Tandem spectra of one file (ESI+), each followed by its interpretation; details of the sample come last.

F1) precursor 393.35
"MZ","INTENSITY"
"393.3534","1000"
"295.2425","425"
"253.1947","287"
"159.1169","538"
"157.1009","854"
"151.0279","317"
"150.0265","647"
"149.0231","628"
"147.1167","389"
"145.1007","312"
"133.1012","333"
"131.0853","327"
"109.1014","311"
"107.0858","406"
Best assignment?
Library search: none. Formula: undetermined. By mass alone: 159.1169 C12H15+, 157.1009 C12H13+, 147.1167 C11H15+, 145.1007 C11H13+, 133.1012 C10H13+, 131.0853 C10H11+, 109.1014 C8H13+, 107.0858 C8H11+. Retention time: 451 s.

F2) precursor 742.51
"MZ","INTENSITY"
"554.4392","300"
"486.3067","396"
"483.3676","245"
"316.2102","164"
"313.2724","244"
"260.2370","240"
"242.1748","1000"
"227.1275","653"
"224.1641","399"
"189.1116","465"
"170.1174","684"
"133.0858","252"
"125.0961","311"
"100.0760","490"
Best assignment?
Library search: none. Formula: undetermined. By mass alone: 170.1174 C9H16NO2+, 133.0858 C6H13O3+, 125.0961 C8H13O+, 100.0760 C5H10NO+. Retention time: 451 s.

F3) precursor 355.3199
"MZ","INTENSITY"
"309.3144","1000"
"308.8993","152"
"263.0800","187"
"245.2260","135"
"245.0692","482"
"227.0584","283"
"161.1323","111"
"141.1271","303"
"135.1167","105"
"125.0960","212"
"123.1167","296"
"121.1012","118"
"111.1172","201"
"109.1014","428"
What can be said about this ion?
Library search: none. Formula: undetermined. By mass alone: 141.1271 C9H17O+, 135.1167 C10H15+, 125.0960 C8H13O+, 123.1167 C9H15+, 121.1012 C9H13+, 111.1172 C8H15+, 109.1014 C8H13+. Retention time: 452 s.

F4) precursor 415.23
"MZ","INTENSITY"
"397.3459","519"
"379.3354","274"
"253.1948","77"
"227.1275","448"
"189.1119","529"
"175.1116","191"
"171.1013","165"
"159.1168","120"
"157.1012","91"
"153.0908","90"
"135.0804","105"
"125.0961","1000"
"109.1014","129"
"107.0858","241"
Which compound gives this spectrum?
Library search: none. Formula: undetermined. By mass alone: 171.1013 C9H15O3+, 159.1168 C12H15+, 157.1012 C12H13+, 135.0804 C9H11O+, 125.0961 C8H13O+, 109.1014 C8H13+, 107.0858 C8H11+. Retention time: 452 s.

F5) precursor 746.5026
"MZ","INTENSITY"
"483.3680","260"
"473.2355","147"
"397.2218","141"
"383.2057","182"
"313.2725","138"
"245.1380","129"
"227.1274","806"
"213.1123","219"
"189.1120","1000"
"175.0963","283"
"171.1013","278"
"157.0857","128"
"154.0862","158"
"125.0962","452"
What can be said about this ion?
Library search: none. Formula: undetermined. By mass alone: 171.1013 C9H15O3+, 157.0857 C8H13O3+, 154.0862 C8H12NO2+, 125.0962 C8H13O+. Retention time: 453 s.

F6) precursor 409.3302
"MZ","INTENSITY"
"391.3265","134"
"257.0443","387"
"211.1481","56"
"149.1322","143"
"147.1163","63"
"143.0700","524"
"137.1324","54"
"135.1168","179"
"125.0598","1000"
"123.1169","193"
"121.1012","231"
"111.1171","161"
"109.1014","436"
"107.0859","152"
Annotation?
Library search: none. Formula: undetermined. By mass alone: 149.1322 C11H17+, 147.1163 C11H15+, 143.0700 C7H11O3+, 137.1324 C10H17+, 135.1168 C10H15+, 125.0598 C7H9O2+, 123.1169 C9H15+, 121.1012 C9H13+, 111.1171 C8H15+, 109.1014 C8H13+, 107.0859 C8H11+. Retention time: 453 s.

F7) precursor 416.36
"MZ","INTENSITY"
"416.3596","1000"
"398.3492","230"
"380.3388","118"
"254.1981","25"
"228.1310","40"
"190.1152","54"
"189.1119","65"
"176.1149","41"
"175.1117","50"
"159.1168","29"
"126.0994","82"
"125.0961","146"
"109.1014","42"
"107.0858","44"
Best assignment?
Best ion formula, uncertain: C28H47O2+. The selected precursor is its M+1 isotope peak. Retention time: 453 s.

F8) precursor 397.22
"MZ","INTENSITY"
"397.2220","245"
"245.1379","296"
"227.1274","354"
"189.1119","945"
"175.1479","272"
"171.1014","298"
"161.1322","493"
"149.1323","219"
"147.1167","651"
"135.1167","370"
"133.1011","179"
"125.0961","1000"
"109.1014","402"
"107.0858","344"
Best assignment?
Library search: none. Formula: undetermined. By mass alone: 171.1014 C9H15O3+, 161.1322 C12H17+, 149.1323 C11H17+, 147.1167 C11H15+, 135.1167 C10H15+, 133.1011 C10H13+, 125.0961 C8H13O+, 109.1014 C8H13+, 107.0858 C8H11+. Retention time: 453 s.

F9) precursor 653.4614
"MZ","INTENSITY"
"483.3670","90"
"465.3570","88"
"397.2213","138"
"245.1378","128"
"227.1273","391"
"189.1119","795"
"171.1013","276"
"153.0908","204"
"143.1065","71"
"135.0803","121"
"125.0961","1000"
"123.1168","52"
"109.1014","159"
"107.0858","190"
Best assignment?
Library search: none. Formula: undetermined. By mass alone: 171.1013 C9H15O3+, 143.1065 C8H15O2+, 135.0803 C9H11O+, 125.0961 C8H13O+, 123.1168 C9H15+, 109.1014 C8H13+, 107.0858 C8H11+. Retention time: 453 s.

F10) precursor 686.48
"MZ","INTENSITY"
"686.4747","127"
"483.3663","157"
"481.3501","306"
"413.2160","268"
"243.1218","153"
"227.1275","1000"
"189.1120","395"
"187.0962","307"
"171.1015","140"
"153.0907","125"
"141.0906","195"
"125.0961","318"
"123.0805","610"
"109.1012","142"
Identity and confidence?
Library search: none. Formula: undetermined. By mass alone: 171.1015 C9H15O3+, 125.0961 C8H13O+, 123.0805 C8H11O+, 109.1012 C8H13+. Retention time: 453 s.

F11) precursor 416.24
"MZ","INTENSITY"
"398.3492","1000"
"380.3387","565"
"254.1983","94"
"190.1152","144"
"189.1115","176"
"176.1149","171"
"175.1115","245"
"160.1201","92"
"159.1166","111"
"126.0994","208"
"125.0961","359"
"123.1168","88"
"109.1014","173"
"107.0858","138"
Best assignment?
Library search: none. Formula: undetermined. By mass alone: 159.1166 C12H15+, 125.0961 C8H13O+, 123.1168 C9H15+, 109.1014 C8H13+, 107.0858 C8H11+. Retention time: 454 s.

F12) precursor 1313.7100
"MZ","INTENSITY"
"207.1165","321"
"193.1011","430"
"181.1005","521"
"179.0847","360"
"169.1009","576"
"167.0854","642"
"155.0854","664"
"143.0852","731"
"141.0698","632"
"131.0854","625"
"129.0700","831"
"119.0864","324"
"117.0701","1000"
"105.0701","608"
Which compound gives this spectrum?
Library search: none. Formula: undetermined. By mass alone: 169.1009 C13H13+, 155.0854 C12H11+, 143.0852 C11H11+, 141.0698 C11H9+, 131.0854 C10H11+, 129.0700 C10H9+, 117.0701 C9H9+, 105.0701 C8H9+. Retention time: 454 s.

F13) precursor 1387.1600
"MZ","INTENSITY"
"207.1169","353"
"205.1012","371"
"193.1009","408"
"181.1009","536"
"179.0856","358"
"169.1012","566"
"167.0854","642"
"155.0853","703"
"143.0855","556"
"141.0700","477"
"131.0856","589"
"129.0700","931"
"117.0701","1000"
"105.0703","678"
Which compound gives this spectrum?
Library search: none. Formula: undetermined. By mass alone: 169.1012 C13H13+, 155.0853 C12H11+, 143.0855 C11H11+, 141.0700 C11H9+, 131.0856 C10H11+, 129.0700 C10H9+, 117.0701 C9H9+, 105.0703 C8H9+. Retention time: 454 s.

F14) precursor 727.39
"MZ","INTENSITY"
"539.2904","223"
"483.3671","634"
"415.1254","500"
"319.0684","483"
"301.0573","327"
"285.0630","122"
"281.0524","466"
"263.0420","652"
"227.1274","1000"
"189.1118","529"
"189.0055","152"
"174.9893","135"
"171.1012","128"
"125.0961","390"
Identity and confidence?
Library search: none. Formula: undetermined. By mass alone: 125.0961 C8H13O+. Retention time: 454 s.

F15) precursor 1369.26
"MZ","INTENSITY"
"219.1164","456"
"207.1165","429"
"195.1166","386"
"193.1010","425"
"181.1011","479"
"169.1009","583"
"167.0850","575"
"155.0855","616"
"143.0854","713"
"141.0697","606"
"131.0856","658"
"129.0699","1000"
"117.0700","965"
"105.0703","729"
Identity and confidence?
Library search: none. Formula: undetermined. By mass alone: 169.1009 C13H13+, 155.0855 C12H11+, 143.0854 C11H11+, 141.0697 C11H9+, 131.0856 C10H11+, 129.0699 C10H9+, 117.0700 C9H9+, 105.0703 C8H9+. Retention time: 454 s.

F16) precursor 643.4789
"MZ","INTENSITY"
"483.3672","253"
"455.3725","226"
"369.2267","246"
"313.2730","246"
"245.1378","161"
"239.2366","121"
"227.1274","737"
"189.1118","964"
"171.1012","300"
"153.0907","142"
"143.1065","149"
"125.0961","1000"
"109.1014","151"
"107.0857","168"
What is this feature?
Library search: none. Formula: undetermined. By mass alone: 143.1065 C8H15O2+, 125.0961 C8H13O+, 109.1014 C8H13+, 107.0857 C8H11+. Retention time: 455 s.

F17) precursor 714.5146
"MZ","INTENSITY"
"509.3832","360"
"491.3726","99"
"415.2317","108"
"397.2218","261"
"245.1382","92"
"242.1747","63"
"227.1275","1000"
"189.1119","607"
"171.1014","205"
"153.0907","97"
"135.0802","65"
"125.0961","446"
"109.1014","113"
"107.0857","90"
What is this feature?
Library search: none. Formula: undetermined. By mass alone: 171.1014 C9H15O3+, 135.0802 C9H11O+, 125.0961 C8H13O+, 109.1014 C8H13+, 107.0857 C8H11+. Retention time: 455 s.

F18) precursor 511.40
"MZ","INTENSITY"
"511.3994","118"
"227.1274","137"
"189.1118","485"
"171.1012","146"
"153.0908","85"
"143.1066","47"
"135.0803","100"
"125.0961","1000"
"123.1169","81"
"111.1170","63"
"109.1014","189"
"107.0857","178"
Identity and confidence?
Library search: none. Formula: undetermined. By mass alone: 135.0803 C9H11O+, 125.0961 C8H13O+, 123.1169 C9H15+, 111.1170 C8H15+, 109.1014 C8H13+, 107.0857 C8H11+. Retention time: 455 s.

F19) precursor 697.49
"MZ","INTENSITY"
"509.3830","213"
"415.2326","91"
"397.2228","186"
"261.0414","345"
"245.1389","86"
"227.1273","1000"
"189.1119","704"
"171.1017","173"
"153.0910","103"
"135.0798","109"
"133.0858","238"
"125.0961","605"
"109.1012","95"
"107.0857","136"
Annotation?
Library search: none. Formula: undetermined. By mass alone: 171.1017 C9H15O3+, 133.0858 C6H13O3+, 125.0961 C8H13O+, 109.1012 C8H13+, 107.0857 C8H11+. Retention time: 455 s.

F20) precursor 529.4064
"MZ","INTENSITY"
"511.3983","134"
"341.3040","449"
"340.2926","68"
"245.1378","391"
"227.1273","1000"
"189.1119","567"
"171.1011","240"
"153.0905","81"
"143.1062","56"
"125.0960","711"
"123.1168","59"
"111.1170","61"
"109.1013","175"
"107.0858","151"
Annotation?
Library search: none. Formula: undetermined. By mass alone: 125.0960 C8H13O+, 123.1168 C9H15+, 111.1170 C8H15+, 109.1013 C8H13+, 107.0858 C8H11+. Retention time: 456 s.

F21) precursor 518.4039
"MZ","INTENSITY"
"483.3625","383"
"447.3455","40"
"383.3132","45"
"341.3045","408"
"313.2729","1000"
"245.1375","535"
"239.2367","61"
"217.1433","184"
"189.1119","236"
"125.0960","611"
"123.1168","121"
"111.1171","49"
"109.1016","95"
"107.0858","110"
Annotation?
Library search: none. Formula: undetermined. By mass alone: 125.0960 C8H13O+, 123.1168 C9H15+, 109.1016 C8H13+, 107.0858 C8H11+. Retention time: 456 s.

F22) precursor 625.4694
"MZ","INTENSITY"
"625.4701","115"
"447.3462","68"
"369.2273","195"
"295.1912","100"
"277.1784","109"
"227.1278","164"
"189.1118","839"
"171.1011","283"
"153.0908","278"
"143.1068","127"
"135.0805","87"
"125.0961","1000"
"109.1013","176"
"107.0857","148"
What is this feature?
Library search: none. Formula: undetermined. By mass alone: 143.1068 C8H15O2+, 135.0805 C9H11O+, 125.0961 C8H13O+, 109.1013 C8H13+, 107.0857 C8H11+. Retention time: 457 s.

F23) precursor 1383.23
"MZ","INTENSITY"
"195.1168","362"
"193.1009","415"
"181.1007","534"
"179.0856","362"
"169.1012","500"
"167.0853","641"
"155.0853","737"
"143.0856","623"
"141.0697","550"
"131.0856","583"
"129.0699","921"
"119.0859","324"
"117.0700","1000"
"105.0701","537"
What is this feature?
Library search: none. Formula: undetermined. By mass alone: 169.1012 C13H13+, 155.0853 C12H11+, 143.0856 C11H11+, 141.0697 C11H9+, 131.0856 C10H11+, 129.0699 C10H9+, 119.0859 C9H11+, 117.0700 C9H9+, 105.0701 C8H9+. Retention time: 457 s.

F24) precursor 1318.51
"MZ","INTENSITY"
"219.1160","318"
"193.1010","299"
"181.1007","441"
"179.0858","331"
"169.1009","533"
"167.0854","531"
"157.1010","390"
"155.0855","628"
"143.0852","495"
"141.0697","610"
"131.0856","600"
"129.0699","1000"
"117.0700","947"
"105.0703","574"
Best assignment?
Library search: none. Formula: undetermined. By mass alone: 169.1009 C13H13+, 157.1010 C12H13+, 155.0855 C12H11+, 143.0852 C11H11+, 141.0697 C11H9+, 131.0856 C10H11+, 129.0699 C10H9+, 117.0700 C9H9+, 105.0703 C8H9+. Retention time: 458 s.

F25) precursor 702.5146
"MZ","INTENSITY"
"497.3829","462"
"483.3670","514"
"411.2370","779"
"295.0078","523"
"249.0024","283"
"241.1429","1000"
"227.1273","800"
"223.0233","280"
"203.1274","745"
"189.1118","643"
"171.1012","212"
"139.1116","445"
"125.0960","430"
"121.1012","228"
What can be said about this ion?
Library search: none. Formula: undetermined. By mass alone: 139.1116 C9H15O+, 125.0960 C8H13O+, 121.1012 C9H13+. Retention time: 459 s.

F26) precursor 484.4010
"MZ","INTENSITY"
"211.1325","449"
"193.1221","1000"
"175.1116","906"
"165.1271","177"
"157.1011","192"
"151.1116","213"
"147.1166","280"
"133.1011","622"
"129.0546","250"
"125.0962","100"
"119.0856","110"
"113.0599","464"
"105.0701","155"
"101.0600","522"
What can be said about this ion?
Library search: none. Formula: undetermined. By mass alone: 165.1271 C11H17O+, 157.1011 C12H13+, 151.1116 C10H15O+, 147.1166 C11H15+, 133.1011 C10H13+, 129.0546 C6H9O3+, 125.0962 C8H13O+, 119.0856 C9H11+, 113.0599 C6H9O2+, 105.0701 C8H9+, 101.0600 C5H9O2+. Retention time: 459 s.

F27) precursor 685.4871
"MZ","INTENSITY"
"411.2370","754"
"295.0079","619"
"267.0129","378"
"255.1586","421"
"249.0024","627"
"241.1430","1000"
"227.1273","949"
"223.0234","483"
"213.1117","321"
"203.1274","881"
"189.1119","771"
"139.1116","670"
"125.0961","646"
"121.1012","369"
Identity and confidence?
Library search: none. Formula: undetermined. By mass alone: 139.1116 C9H15O+, 125.0961 C8H13O+, 121.1012 C9H13+. Retention time: 460 s.

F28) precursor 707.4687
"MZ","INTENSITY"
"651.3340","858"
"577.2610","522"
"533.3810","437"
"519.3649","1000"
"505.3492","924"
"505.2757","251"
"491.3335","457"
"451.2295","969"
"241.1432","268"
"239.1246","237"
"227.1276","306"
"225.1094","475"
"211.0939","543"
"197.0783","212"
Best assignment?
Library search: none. Formula: undetermined. Retention time: 460 s.

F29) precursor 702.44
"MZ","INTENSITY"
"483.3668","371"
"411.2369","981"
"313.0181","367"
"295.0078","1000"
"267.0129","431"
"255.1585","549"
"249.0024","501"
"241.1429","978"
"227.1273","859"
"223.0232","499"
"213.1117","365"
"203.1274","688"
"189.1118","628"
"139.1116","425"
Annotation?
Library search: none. Formula: undetermined. By mass alone: 139.1116 C9H15O+. Retention time: 460 s.

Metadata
Organisms in the study include: Homo sapiens, Felis catus
Instrument: qExactive
Study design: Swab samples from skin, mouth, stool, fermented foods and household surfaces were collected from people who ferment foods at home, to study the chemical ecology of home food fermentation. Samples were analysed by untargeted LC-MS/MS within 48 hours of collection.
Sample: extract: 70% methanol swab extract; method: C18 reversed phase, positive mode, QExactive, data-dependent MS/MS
Data set: Fermentation Festival Samples GNPS
